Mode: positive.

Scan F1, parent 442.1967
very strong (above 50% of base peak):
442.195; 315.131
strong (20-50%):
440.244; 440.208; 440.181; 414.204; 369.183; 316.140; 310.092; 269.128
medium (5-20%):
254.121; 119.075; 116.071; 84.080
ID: Precursor loses CO to 414.204. Low-mass fragments fit 116.071 C5H10NO2+, 84.080 C5H10N+. tR 2.3 min.

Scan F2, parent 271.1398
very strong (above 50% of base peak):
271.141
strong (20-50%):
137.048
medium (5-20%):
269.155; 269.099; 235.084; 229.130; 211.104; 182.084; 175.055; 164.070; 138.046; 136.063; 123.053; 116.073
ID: Precursor loses C2H2O to 229.130. tR 0.8 min.

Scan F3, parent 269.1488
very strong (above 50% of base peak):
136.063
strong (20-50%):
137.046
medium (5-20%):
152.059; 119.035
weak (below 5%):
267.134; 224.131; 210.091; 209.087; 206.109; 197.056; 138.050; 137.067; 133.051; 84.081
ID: Formula candidates: C13H21N2O4+, score 0.12. tR 0.8 min.

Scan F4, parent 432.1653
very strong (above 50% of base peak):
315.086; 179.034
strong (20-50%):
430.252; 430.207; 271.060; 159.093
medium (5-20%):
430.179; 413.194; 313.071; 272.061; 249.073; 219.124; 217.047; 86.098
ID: Tentative composition C22H26NO8+. tR 3.0 min.

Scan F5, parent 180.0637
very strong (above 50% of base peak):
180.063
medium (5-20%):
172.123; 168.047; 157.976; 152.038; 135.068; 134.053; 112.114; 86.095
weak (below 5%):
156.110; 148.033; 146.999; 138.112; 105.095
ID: Ion formula C7H11NNaO3+; adduct and structure open. Another ion of the same compound would help confirm this. tR 1.6 min.

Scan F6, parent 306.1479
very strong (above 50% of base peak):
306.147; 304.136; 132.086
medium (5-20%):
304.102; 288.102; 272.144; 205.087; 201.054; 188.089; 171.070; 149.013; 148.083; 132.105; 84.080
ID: Low-mass fragments fit 84.080 C5H10N+. tR 0.7 min.

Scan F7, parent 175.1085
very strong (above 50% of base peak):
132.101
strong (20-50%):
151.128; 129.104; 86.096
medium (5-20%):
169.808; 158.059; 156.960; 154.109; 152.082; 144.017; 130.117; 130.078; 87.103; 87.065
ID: C7H15N2O3+; most likely C7H14N2O3 as [M+H]+. No structure assigned. tR 2.2 min.

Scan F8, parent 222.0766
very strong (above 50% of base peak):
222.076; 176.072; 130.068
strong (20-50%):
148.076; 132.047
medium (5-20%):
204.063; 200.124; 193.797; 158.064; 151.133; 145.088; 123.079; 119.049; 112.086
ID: Ion formula C11H12NO4+; adduct and structure open. tR 2.3 min.

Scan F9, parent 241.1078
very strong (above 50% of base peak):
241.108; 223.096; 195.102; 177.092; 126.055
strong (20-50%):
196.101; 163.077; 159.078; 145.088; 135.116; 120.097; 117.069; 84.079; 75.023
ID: Precursor loses CH2O2 to 195.102, CH2O2 + H2O to 177.092. tR 2.5 min.

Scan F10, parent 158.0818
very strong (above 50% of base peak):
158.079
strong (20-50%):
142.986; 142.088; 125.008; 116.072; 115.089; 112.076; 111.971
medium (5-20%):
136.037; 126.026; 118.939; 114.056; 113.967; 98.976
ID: Precursor loses C2H2O to 116.072, CH2O2 to 112.076. Low-mass fragments fit 116.072 C5H10NO2+. tR 0.8 min.

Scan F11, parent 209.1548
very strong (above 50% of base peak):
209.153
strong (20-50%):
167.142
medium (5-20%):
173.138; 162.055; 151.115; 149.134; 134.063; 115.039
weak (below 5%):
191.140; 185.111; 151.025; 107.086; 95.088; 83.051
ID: Tentative composition C13H21O2+. A better scan would help confirm this. tR 2.2 min.

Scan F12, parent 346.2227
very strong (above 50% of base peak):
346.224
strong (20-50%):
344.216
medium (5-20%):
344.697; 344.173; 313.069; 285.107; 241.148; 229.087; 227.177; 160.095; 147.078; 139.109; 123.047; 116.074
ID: Tentative composition C17H32NO6+. The call may need more than this one scan. Some main peaks are unassigned, so the spectrum may be mixed. tR 3.0 min.

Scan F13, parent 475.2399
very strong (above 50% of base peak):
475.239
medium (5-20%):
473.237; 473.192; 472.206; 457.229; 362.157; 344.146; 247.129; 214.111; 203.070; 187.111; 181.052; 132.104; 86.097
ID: Tentative composition C20H35N4O9+. tR 2.3 min.
Annotated peaks: 86.097: C5H12N+ | 187.111: C11H13N3+• | 203.070: C12H11O3+ | 214.111: C13H14N2O+• | 247.129: C10H19N2O5+ | 344.146: C14H22N3O7+ | 362.157: C14H24N3O8+ | 457.229: C20H33N4O8+ | 475.239: C20H35N4O9+ (precursor)

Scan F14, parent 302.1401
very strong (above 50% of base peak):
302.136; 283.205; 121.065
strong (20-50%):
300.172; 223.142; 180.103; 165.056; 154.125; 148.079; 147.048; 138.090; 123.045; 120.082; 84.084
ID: Low-mass fragments fit 123.045 C7H7O2+. tR 2.8 min.

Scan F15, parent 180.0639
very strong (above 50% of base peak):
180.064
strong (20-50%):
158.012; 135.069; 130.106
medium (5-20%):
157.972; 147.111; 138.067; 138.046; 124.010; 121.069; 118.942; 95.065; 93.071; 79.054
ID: Low-mass fragments fit 79.054 C6H7+. tR 1.0 min.

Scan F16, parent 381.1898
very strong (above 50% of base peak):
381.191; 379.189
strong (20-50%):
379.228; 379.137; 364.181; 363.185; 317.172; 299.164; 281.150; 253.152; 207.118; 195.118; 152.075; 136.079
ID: Tentative composition C20H29O7+. A better scan would help confirm this. tR 2.6 min.

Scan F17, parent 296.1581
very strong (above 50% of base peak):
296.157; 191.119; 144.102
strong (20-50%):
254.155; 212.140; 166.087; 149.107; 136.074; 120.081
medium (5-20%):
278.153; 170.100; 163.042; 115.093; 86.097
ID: C12H23N3NaO4+; most likely C12H23N3O4 as [M+Na]+. No structure assigned. Another ion of the same compound would help confirm this. tR 2.0 min.
Annotated peaks: 86.097: C5H12N+ | 120.081: C8H10N+ | 136.074: C6H11NNaO+ | 144.102: C7H14NO2+ | 149.107: C9H13N2+ | 166.087: C9H12NO2+ | 191.119: C11H15N2O+ | 212.140: C10H18N3O2+ | 296.157: C12H23N3NaO4+ (precursor)

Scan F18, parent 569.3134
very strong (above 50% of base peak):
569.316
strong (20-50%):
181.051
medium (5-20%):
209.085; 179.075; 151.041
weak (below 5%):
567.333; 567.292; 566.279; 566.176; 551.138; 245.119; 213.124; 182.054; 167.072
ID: Tentative composition C24H50NaO13+. Another ion of the same compound would help confirm this. tR 2.9 min.

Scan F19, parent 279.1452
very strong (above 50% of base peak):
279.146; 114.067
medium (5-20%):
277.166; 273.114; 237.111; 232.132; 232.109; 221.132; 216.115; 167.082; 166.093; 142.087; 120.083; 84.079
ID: Tentative composition C13H19N4O3+. tR 2.0 min.
Annotated peaks: 114.067: C4H8N3O+ | 142.087: C7H12NO2+ | 167.082: C8H11N2O2+ | 232.109: C12H14N3O2+ | 279.146: C13H19N4O3+ (precursor)

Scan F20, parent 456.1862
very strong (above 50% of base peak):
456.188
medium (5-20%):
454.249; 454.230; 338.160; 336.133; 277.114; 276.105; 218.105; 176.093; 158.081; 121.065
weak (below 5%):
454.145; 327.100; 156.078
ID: Low-mass fragments fit 121.065 C8H9O+. tR 2.3 min.

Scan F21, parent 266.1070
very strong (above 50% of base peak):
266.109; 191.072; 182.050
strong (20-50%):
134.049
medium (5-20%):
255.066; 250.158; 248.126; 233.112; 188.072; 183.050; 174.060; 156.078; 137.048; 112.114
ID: Tentative composition C11H16N5OS+. tR 2.9 min.

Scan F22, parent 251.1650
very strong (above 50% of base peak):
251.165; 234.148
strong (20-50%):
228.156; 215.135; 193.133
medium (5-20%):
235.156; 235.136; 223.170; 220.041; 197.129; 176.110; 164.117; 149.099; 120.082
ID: Precursor loses CO to 223.170. tR 2.4 min.

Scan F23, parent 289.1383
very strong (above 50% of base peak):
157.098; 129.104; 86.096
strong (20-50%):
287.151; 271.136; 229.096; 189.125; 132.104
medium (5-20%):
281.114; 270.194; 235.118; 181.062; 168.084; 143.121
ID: Low-mass fragments fit 129.104 C6H13N2O+, 86.096 C5H12N+. tR 2.2 min.

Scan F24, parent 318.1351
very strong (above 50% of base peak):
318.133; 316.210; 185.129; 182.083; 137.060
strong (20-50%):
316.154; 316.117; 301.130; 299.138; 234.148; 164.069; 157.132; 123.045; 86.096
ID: Low-mass fragments fit 86.096 C5H12N+. tR 2.6 min.

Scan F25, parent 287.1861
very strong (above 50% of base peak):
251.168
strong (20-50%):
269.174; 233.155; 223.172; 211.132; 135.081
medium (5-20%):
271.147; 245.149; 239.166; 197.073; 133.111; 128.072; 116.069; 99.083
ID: Precursor loses 3 H2O to 233.155. tR 2.7 min.

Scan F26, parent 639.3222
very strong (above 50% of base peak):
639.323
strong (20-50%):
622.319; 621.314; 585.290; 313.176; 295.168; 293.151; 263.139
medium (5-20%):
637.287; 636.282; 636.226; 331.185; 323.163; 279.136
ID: Precursor loses H2O to 621.314, 3 H2O to 585.290. Formula candidates: C34H47N4O6S+, score 0.09. tR 2.9 min.

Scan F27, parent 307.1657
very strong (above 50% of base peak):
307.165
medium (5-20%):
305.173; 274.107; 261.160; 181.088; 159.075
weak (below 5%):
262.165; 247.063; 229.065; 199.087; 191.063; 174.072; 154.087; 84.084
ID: Tentative composition C16H23N2O4+. tR 1.7 min.

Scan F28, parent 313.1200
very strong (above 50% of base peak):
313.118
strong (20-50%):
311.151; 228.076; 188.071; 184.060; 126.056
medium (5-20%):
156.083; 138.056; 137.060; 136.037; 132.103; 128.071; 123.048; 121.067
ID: Low-mass fragments fit 138.056 C7H8NO2+, 132.103 C6H14NO2+, 126.056 C6H8NO2+. tR 2.6 min.

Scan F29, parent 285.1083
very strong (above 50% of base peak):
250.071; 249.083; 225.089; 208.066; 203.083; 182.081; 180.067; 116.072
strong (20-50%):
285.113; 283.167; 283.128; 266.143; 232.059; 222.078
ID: Ion formula C12H17N2O6+; adduct and structure open. A better scan would help confirm this. tR 1.7 min.

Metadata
Source: Mus musculus
Acquired on: maXis
Preparation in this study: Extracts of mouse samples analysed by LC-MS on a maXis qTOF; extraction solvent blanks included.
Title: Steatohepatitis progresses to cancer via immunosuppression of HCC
Keywords: HCC, NAFLD, NASH
Accession: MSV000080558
